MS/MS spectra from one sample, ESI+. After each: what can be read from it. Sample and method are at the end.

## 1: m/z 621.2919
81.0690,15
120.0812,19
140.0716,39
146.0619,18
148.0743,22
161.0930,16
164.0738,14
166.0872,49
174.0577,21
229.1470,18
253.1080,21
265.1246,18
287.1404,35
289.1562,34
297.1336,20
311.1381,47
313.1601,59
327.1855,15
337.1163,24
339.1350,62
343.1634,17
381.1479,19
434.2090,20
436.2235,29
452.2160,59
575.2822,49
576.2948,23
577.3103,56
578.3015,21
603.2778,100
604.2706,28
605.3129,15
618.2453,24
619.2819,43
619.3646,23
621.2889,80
Ion C33H41N4O8+, likely [M+H]+ of C33H40N4O8; structure open. Likely class: Tetrapyrroles and derivatives. A better scan would help confirm this. Elutes at 240 s.
Assigned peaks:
- 621.2889 C33H41N4O8+ (precursor)
- 604.2706 C33H38N3O8+ (NH3 lost)
- 603.2778 C33H39N4O7+ (H2O lost)
- 436.2235 C25H30N3O4+ (C8H11NO4 lost)
- 339.1350 C19H19N2O4+
- 289.1562 C16H21N2O3+
- 287.1404 C16H19N2O3+
- 265.1246 C18H17O2+
- 166.0872 C9H12NO2+
- 161.0930 C6H13N2O3+
- 140.0716 C7H10NO2+
- 120.0812 C8H10N+
- 81.0690 C6H9+

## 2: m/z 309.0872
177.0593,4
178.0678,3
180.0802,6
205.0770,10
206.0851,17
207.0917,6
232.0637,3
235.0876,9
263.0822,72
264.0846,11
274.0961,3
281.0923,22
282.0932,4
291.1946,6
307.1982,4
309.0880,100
Likely Flazin, O=C(O)c1cc2c([nH]c3ccccc32)c(-c2ccc(CO)o2)n1 (C17H12N2O4, [M+H]+). Likely class: Harmala alkaloids. Elutes at 235 s.
Assigned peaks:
- 309.0880 C17H13N2O4+ (precursor)
- 281.0923 C16H13N2O3+ (CO lost)
- 263.0822 C16H11N2O2+ (CH2O2 lost)
- 235.0876 C15H11N2O+ (C2H2O3 lost)
- 207.0917 C14H11N2+ (C3H2O4 lost)
- 205.0770 C14H9N2+ (C3H4O4 lost)
- 180.0802 C13H10N+ (C4H3NO4 lost)
Chance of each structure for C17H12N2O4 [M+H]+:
- Flazin, O=C(O)c1cc2c([nH]c3ccccc32)c(-c2ccc(CO)o2)n1 (0.78)
- none of these (0.22)

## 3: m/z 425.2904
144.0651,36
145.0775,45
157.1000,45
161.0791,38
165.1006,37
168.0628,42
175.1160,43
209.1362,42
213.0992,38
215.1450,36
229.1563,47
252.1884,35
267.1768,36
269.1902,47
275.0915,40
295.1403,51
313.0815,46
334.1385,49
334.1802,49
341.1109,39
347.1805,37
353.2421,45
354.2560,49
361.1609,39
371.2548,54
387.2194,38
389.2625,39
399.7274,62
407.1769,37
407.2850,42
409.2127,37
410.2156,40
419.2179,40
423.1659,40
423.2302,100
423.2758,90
Composition C24H41O6+; not identified further. A better scan would help confirm this. Some main peaks are unassigned, so the spectrum may be mixed. Elutes at 229 s.

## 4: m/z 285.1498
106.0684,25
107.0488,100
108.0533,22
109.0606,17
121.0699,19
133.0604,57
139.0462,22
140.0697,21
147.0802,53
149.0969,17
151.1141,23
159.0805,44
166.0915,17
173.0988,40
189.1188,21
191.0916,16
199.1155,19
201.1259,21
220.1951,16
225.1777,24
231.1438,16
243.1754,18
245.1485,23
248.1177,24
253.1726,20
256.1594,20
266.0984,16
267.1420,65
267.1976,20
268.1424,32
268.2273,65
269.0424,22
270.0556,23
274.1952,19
Composition C18H21O3+; not identified further. Some main peaks are unassigned, so the spectrum may be mixed. Elutes at 229 s.

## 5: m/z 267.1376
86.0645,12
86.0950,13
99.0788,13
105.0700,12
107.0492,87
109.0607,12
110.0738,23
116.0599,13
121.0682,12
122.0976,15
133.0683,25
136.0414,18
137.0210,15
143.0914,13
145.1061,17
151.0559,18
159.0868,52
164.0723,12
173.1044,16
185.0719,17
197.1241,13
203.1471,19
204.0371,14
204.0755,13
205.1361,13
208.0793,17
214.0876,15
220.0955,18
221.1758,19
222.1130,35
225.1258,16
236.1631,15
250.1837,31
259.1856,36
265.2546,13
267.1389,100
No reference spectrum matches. No confident formula. Precursor loses C2H2O to 225.1258. Low-mass fragments fit 122.0976 C8H12N+, 105.0700 C8H9+. Elutes at 227 s.

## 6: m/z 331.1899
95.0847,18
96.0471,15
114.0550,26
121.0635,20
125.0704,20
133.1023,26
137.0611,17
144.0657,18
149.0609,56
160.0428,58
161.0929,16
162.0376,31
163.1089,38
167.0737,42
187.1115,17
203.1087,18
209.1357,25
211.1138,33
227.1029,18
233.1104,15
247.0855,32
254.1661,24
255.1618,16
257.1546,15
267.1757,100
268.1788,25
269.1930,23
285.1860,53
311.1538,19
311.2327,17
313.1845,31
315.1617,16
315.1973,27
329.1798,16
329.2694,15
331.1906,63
Ion C20H27O4+, likely [M+H]+ of C20H26O4; structure open. Elutes at 243 s.

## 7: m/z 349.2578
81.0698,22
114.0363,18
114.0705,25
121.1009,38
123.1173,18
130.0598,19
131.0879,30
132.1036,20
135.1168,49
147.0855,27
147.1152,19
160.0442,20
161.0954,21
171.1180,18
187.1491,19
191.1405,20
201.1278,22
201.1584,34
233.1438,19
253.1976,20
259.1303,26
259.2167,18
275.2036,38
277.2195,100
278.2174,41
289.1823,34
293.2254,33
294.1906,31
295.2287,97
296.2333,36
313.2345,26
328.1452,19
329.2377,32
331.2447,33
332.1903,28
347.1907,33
Best ion formula, uncertain: C18H37O6+. Some main peaks are unassigned, so the spectrum may be mixed. Elutes at 225 s.

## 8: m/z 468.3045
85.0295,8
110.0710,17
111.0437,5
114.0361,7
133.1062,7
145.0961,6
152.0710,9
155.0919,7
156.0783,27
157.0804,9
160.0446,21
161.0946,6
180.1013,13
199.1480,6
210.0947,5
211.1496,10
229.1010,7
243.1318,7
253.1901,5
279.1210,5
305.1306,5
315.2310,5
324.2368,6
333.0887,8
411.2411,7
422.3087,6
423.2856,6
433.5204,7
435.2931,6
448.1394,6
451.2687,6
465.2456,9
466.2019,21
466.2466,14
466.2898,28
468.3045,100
Best ion formula, uncertain: C24H42N3O6+. A better scan would help confirm this. Elutes at 237 s.

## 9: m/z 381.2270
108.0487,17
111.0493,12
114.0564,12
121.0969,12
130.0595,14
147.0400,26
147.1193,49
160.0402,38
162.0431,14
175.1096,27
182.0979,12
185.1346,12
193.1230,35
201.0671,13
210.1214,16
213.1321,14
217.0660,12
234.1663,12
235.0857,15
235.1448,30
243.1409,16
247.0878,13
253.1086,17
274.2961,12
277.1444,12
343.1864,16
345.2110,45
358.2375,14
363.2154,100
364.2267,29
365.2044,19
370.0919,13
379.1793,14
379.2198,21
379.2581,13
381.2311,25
Best ion formula, uncertain: C21H33O6+. A better scan would help confirm this. Some main peaks are unassigned, so the spectrum may be mixed. Elutes at 229 s.

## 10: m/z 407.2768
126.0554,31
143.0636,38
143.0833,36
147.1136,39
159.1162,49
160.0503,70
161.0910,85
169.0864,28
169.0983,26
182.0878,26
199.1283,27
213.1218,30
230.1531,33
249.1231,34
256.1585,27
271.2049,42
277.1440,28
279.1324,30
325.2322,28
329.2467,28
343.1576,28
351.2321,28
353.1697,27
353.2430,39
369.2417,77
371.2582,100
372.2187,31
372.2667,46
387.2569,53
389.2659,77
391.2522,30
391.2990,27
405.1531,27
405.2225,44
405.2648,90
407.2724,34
Composition C24H39O5+; not identified further. A better scan would help confirm this. Elutes at 242 s.

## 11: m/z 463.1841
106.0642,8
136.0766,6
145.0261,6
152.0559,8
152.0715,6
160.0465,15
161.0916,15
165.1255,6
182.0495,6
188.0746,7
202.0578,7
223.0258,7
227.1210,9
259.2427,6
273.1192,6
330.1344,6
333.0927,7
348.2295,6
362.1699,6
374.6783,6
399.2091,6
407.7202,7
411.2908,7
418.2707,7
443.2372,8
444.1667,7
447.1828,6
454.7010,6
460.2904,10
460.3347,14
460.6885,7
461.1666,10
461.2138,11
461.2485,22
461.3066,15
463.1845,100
Best ion formula, uncertain: C24H28N2NaO6+. This ion alone may not settle the call. Elutes at 239 s.

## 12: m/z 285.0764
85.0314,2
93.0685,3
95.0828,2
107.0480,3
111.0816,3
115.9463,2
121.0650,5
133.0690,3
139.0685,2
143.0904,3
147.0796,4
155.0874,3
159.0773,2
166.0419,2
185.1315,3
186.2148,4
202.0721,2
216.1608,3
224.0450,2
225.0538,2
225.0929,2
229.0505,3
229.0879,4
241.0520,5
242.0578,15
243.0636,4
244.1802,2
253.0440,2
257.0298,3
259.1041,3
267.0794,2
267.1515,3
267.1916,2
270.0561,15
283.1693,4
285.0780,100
Composition C16H13O5+; not identified further. Elutes at 233 s.

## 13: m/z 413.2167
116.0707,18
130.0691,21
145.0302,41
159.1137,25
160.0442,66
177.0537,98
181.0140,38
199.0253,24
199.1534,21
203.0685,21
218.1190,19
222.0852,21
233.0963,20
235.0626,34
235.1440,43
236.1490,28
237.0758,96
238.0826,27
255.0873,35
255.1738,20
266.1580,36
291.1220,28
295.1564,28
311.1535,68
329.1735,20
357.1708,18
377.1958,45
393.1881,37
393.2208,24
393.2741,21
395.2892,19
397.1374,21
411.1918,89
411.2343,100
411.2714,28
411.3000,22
Best ion formula, uncertain: C21H33O8+. The call may need more than this one scan. Some main peaks are unassigned, so the spectrum may be mixed. Elutes at 239 s.

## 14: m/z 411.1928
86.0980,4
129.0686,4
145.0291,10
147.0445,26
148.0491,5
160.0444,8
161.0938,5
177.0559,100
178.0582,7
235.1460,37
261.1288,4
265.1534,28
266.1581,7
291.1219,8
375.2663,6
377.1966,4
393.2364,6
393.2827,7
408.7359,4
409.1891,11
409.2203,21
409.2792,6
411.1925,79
Tentatively COc1cc(C=CC(=O)NCCCCNC(=O)C=Cc2ccc(O)cc2)ccc1O (C23H26N2O5, [M+H]+). A better scan would help confirm this. Elutes at 234 s.
Assigned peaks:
- 411.1925 C23H27N2O5+ (precursor)
- 291.1219 C16H19O5+ (C7H8N2 lost)
- 265.1534 C14H21N2O3+ (C9H6O2 lost)
- 261.1288 C19H17O+ (C4H10N2O4 lost)
- 235.1460 C13H19N2O2+ (C10H8O3 lost)
- 177.0559 C10H9O3+
- 161.0938 C6H13N2O3+
- 147.0445 C9H7O2+
- 145.0291 C9H5O2+
Chance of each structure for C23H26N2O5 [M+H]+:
- COc1cc(C=CC(=O)NCCCCNC(=O)C=Cc2ccc(O)cc2)ccc1O (0.67)
- Coumaroyl feruloylputrescine, COc1cc(C=CC(=O)N(CCCCN)C(=O)C=Cc2ccc(O)cc2)ccc1O (0.07)
- none of these (0.26)

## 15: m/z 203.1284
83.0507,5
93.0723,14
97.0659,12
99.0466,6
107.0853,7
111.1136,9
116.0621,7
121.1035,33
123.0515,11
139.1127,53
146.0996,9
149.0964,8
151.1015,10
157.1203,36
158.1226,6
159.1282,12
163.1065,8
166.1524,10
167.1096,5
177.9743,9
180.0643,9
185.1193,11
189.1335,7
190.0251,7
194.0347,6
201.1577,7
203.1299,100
Ion C10H19O4+, likely [M+H]+ of C10H18O4; structure open. Elutes at 230 s.

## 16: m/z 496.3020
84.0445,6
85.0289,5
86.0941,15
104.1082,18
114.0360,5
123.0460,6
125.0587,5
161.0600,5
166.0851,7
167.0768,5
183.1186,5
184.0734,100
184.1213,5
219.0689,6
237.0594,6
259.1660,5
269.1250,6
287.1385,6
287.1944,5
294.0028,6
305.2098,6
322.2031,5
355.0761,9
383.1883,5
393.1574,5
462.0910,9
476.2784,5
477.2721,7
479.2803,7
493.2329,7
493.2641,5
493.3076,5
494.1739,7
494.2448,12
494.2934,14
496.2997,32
Tentatively the lipid PC 15:0 (C23H46NO8P, [M+H]+). Elutes at 236 s.
Assigned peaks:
- 496.2997 C23H47NO8P+ (precursor)
- 479.2803 C23H44O8P+ (NH3 lost)
- 184.0734 C5H15NO4P+
- 183.1186 C14H15+
- 161.0600 C10H9O2+
- 125.0587 C7H9O2+
- 104.1082 C5H14NO+
- 85.0289 C4H5O2+
- 84.0445 C4H6NO+

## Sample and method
Organism: Mus musculus
Mass spectrometer: maXis
Study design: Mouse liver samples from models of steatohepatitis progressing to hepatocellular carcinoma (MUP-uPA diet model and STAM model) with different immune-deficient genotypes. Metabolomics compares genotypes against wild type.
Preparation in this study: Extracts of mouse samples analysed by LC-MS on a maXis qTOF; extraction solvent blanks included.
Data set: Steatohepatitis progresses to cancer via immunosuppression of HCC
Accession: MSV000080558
